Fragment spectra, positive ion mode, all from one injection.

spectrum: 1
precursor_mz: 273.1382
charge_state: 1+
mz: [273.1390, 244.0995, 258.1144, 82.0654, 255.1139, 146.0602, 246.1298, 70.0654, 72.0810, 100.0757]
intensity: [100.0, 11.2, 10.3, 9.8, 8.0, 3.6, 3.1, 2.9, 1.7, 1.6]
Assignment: Tentative composition C19H17N2+. This ion alone may not settle the call. (p = 0.86). Observed at 2.6 min.
Peaks:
70.0654: C4H8N+
82.0654: C5H8N+
244.0995: C17H12N2+•
258.1144: C18H14N2+•
273.1390: precursor

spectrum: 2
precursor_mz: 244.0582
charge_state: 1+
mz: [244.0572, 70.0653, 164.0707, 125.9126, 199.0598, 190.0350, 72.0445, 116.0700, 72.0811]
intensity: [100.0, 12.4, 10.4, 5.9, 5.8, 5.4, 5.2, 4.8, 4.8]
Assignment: Likely formula C11H11NO4 ([M+Na]+, ion C11H11NNaO4+). This ion alone may not settle the call. (p = 0.82). Observed at 2.8 min.
Peaks:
70.0653: C4H8N+
72.0445: C3H6NO+
164.0707: C9H10NO2+
199.0598: C10H10NNaO2+•
244.0572: precursor

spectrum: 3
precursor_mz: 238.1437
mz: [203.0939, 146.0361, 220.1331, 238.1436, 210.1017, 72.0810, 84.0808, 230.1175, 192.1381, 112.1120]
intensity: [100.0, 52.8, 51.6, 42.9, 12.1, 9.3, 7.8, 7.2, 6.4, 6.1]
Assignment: Likely formula C13H19NO3 ([M+H]+, ion C13H20NO3+). Observed at 2.7 min.

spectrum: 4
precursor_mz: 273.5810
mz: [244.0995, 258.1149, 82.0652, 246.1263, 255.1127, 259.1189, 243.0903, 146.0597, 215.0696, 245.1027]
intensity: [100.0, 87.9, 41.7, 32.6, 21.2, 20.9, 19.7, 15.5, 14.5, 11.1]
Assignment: No formula scored well. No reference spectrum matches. Observed at 2.6 min.

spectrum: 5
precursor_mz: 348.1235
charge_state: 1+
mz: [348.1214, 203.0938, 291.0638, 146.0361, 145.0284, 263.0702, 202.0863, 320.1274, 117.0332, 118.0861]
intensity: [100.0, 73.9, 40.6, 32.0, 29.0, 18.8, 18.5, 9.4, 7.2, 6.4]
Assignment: Losses from the precursor: CO to 320.1274. By mass alone: 118.0861 C5H12NO2+. No formula scored well. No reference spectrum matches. Observed at 2.7 min.

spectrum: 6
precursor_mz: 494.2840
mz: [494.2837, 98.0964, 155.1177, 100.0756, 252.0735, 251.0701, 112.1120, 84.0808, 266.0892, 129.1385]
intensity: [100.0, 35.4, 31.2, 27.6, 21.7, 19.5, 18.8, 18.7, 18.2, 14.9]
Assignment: Likely formula C28H36N4O4 ([M+H]+, ion C28H37N4O4+). The selected precursor is its M+1 isotope peak. (p = 0.89). Observed at 2.5 min.

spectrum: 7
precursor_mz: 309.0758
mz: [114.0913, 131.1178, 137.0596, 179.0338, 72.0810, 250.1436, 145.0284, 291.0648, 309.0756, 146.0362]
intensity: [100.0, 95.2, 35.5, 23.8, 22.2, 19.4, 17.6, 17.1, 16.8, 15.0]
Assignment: Tentative composition C18H13O5+. The call may need more than this one scan. Much of the strong signal is not assigned to this ion. Observed at 2.5 min.

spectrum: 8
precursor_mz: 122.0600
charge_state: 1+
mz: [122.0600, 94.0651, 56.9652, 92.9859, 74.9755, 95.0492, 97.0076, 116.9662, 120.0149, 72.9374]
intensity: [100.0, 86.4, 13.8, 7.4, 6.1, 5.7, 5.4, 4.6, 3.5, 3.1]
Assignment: Likely formula C7H7NO ([M+H]+, ion C7H8NO+). (p = 0.90). Observed at 2.6 min.
Chance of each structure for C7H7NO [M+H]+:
Formanilide, O=CNc1ccccc1: 0.10
4-Aminobenzaldehyde, Nc1ccc(C=O)cc1: 0.05
none of these: 0.85
Peaks:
94.0651: C6H8N+
95.0492: C6H7O+
122.0600: precursor

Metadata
Source given for the study: environmental samples
Instrument: Q Exactive
Preparation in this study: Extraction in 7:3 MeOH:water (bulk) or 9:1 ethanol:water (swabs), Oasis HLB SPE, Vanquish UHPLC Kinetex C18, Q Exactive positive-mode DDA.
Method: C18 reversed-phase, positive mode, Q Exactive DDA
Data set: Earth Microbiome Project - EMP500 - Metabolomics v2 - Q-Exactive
